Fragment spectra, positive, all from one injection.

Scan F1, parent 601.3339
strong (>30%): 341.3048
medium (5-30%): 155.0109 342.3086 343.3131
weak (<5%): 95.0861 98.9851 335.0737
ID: Probably LPI 18:0, C27H53O12P, as [M+H]+. (p = 0.77). RT = 7.1 min.
Annotated peaks: 341.3048 = C21H41O3+; 155.0109 = C3H8O5P+; 98.9851 = H4O4P+

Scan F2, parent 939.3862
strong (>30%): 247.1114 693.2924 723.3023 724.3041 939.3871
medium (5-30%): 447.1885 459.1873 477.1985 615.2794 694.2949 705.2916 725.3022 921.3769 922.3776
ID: Losses from the precursor: H2O to 921.3769, C12H20O10 to 615.2794. RT = 1.9 min

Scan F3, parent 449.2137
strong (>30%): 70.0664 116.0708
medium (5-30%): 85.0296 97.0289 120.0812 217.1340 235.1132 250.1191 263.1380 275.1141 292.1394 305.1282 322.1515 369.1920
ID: By mass alone: 120.0812 C8H10N+, 116.0708 C5H10NO2+, 97.0289 C5H5O2+. Possible markers: 120.0812 (phenylalanine immonium). RT = 2.8 min

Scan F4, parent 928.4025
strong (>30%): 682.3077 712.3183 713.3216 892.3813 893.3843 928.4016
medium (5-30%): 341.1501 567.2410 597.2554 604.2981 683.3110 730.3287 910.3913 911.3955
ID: Losses from the precursor: H2O to 910.3913, 2 H2O to 892.3813, C12H20O10 to 604.2981. RT = 2.8 min

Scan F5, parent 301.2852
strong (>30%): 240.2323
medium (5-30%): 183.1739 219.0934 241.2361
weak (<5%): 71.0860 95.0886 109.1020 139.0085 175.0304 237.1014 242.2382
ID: Best ion formula, uncertain: C17H37N2O2+. This spectrum alone may not be enough to confirm it. (p = 0.75). RT = 5.2 min.
Structure candidates for C17H36N2O2 [M+H]+, most likely first: lauramidopropyl dimethylamine oxide, CCCCCCCCCCCC(=O)NCCC[N+](C)(C)[O-]: 20%; other: 80%
Annotated peaks: 240.2323 = C15H30NO+ (loss of C2H7NO); 183.1739 = C12H23O+ (loss of C5H14N2O); 109.1020 = C8H13+ (loss of C9H24N2O2)

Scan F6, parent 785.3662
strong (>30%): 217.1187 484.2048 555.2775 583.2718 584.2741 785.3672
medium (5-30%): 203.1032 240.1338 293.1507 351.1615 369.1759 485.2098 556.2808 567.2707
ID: Ion C33H53N8O14+, likely [M+H]+ of C33H52N8O14; structure open. (p = 0.84). RT = 2.1 min.
Structure candidates for C33H52N8O14 [M+H]+, most likely first: CC(C)C(NC(=O)C(CC(=O)O)NC(=O)C(CCC(=O)O)NC(=O)C(CCCCN)NC(=O)C1CCC(=O)N1)C(=O)N1CCCC1C(=O)NC(CO)C(=O)O (in silico): 17%; other: 83%
Annotated peaks: 369.1759 = C15H29O10+; 351.1615 = C23H19N4+; 240.1338 = C9H16N6O2+•; 217.1187 = C9H17N2O4+; 203.1032 = C8H15N2O4+

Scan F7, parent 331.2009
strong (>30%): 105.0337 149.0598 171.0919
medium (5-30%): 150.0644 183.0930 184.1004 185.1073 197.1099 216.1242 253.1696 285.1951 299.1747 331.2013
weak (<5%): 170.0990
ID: Losses from the precursor: CH4O to 299.1747. Formula candidates: C19H27N2O3+ (score 0.66, explains 53%). The first would be C19H26N2O3 as [M+H]+. If C19H27N2O3+: peaks explained: 185.1073 C12H13N2+, 183.0930 C12H11N2+, 171.0919 C11H11N2+, 149.0598 C9H9O2+, 105.0337 C7H5O+. RT = 4.1 min

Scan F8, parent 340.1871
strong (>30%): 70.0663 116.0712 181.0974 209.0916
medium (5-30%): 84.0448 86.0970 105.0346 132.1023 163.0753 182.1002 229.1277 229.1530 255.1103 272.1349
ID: Best ion formula, uncertain: C16H26N3O5+. This spectrum alone may not be enough to confirm it. (p = 0.56). RT = 2.9 min.
Annotated peaks: 255.1103 = C12H17NO5+•; 181.0974 = C9H13N2O2+ (loss of C7H13NO3); 163.0753 = C10H11O2+ (loss of C6H15N3O3); 132.1023 = C6H14NO2+; 116.0712 = C5H10NO2+; 105.0346 = C7H5O+; 86.0970 = C5H12N+; 84.0448 = C4H6NO+

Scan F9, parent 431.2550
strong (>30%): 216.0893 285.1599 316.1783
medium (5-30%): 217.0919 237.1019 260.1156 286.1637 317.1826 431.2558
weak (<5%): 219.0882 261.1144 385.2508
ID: Best ion formula, uncertain: C24H35N2O5+. (p = 0.57). RT = 5.1 min.
Annotated peaks: 431.2558 = C24H35N2O5+ precursor; 316.1783 = C18H24N2O3+•; 285.1599 = C17H21N2O2+ (loss of C7H14O3); 237.1019 = C15H13N2O+ (loss of C9H22O4); 216.0893 = C12H12N2O2+•

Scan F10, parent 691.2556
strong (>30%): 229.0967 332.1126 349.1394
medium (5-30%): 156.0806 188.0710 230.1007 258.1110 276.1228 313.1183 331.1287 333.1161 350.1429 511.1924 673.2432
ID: Ion C29H43N2O17+, likely [M+H]+ of C29H42N2O17; structure open. (p = 0.93). RT = 0.9 min.
Annotated peaks: 511.1924 = C23H31N2O11+ (loss of C6H12O6); 349.1394 = C17H21N2O6+; 332.1126 = C17H18NO6+; 331.1287 = C17H19N2O5+; 313.1183 = C17H17N2O4+; 276.1228 = C15H18NO4+; 258.1110 = C12H18O6+•; 188.0710 = C11H10NO2+; 156.0806 = C11H10N+

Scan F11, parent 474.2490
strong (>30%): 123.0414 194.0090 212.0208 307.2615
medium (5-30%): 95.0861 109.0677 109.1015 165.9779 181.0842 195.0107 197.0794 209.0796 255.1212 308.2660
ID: By mass alone: 109.1015 C8H13+, 95.0861 C7H11+. RT = 9.9 min

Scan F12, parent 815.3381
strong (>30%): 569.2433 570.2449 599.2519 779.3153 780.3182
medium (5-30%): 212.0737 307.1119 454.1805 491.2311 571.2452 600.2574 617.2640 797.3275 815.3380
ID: Losses from the precursor: H2O to 797.3275, C12H20O10 to 491.2311. RT = 3.4 min

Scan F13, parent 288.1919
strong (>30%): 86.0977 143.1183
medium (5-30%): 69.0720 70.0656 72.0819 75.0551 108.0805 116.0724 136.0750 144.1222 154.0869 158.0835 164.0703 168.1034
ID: Ion C13H26N3O4+, likely [M+H]+ of C13H25N3O4; structure open. This scan alone may not settle the call. (p = 0.93). RT = 2.1 min.
Structure candidates for C13H25N3O4 [M+H]+, most likely first: Gly-Ile-Val, CCC(C)C(NC(=O)CN)C(=O)NC(C(=O)O)C(C)C: 21%; Gly-Leu-Val, CC(C)CC(NC(=O)CN)C(=O)NC(C(=O)O)C(C)C: 6%; other: 73%
Annotated peaks: 154.0869 = C8H12NO2+ (loss of C5H14N2O2); 143.1183 = C7H15N2O+ (loss of C6H11NO3); 108.0805 = C7H10N+ (loss of C6H16N2O4); 75.0551 = C2H7N2O+; 72.0819 = C4H10N+; 70.0656 = C4H8N+

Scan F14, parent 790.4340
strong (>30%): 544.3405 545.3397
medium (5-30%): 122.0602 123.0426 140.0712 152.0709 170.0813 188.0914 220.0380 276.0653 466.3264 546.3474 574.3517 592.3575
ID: By mass alone: 170.0813 C8H12NO3+, 152.0709 C8H10NO2+, 140.0712 C7H10NO2+, 122.0602 C7H8NO+. RT = 6.7 min

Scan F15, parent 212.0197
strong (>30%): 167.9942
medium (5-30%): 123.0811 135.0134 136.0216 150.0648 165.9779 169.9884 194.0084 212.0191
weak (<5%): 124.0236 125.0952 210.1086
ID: Tentatively 2-(1,3-benzothiazol-2-ylsulfanyl)ethanol, OCCSc1nc2ccccc2s1 or a related isomer (C9H9NOS2, [M+H]+). (p = 0.52). RT = 9.5 min.
Structure candidates for C9H9NOS2 [M+H]+, most likely first: 2-(1,3-benzothiazol-2-ylsulfanyl)ethanol, OCCSc1nc2ccccc2s1: 42%; 1-(1,3-benzothiazol-2-ylsulfanyl)ethanol, CC(O)Sc1nc2ccccc2s1: 3%; 2-(2,1-benzothiazol-3-ylsulfanyl)ethanol, OCCSc1snc2ccccc12: 3%; other: 52%
Annotated peaks: 212.0191 = C9H10NOS2+ precursor; 167.9942 = C7H6NS2+ (loss of C2H4O); 165.9779 = C7H4NS2+ (loss of C2H6O); 136.0216 = C7H6NS+ (loss of C2H4OS); 135.0134 = C7H5NS+•

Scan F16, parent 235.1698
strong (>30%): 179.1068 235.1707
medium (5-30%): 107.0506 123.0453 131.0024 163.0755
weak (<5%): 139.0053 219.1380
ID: [M+H]+ of C15H22O2, probably 3,5-Ditert-butyl-4-hydroxybenzaldehyde, CC(C)(C)c1cc(C=O)cc(C(C)(C)C)c1O. (p = 0.87). RT = 6.5 min.
Structure candidates for C15H22O2 [M+H]+, most likely first: 3,5-Ditert-butyl-4-hydroxybenzaldehyde, CC(C)(C)c1cc(C=O)cc(C(C)(C)C)c1O: 87%; 3,5-Di-tert-butylsalicylaldehyde, CC(C)(C)c1cc(C=O)c(O)c(C(C)(C)C)c1: 5%; other: 8%
Annotated peaks: 235.1707 = C15H23O2+ precursor; 219.1380 = C14H19O2+ (loss of CH4); 179.1068 = C11H15O2+ from *c1cc(C=O)cc(C(C)(C)C)c1O; 163.0755 = C10H11O2+ (loss of C5H12); 123.0453 = C7H7O2+ (loss of C8H16)

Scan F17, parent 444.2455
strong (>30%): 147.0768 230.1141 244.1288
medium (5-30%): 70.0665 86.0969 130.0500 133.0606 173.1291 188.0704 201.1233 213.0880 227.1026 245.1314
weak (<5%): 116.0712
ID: Ion C19H34N5O7+, likely [M+H]+ of C19H33N5O7; structure open. (p = 0.94). RT = 1.0 min.
Structure candidates for C19H33N5O7 [M+H]+, most likely first: CCC(C)C(NC(=O)C(N)CO)C(=O)N1CCCC1C(=O)NC(CCC(N)=O)C(=O)O (in silico): 9%; CC(C)CC(NC(=O)C(N)CO)C(=O)N1CCCC1C(=O)NC(CCC(N)=O)C(=O)O (in silico): 6%; other: 85%
Annotated peaks: 230.1141 = C9H16N3O4+; 227.1026 = C10H15N2O4+; 213.0880 = C9H13N2O4+; 201.1233 = C9H17N2O3+; 188.0704 = C11H10NO2+; 173.1291 = C8H17N2O2+; 147.0768 = C5H11N2O3+; 133.0606 = C4H9N2O3+; 130.0500 = C5H8NO3+; 116.0712 = C5H10NO2+; 86.0969 = C5H12N+

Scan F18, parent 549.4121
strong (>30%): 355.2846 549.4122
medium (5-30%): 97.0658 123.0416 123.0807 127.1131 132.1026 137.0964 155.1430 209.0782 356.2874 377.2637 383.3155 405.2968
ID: By mass alone: 137.0964 C9H13O+, 132.1026 C6H14NO2+, 123.0807 C8H11O+. RT = 10.6 min

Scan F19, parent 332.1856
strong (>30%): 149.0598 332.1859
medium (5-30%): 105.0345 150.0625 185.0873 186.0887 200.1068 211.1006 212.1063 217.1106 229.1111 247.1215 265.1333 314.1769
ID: Best ion formula, uncertain: C19H26NO4+. (p = 0.86). RT = 5.6 min.
Annotated peaks: 332.1859 = C19H26NO4+ precursor; 314.1769 = C19H24NO3+ (loss of H2O); 247.1215 = C14H17NO3+•; 229.1111 = C14H15NO2+•; 217.1106 = C13H15NO2+•; 211.1006 = C14H13NO+•; 200.1068 = C13H14NO+ (loss of C6H12O3); 149.0598 = C9H9O2+ (loss of C10H17NO2); 105.0345 = C7H5O+

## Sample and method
Species: Homo sapiens
MS platform: maXis
Sample metadata: material: milk feed; clinical group: preterm infant; method: C18 RP-UHPLC, positive mode, Bruker maXis
Project: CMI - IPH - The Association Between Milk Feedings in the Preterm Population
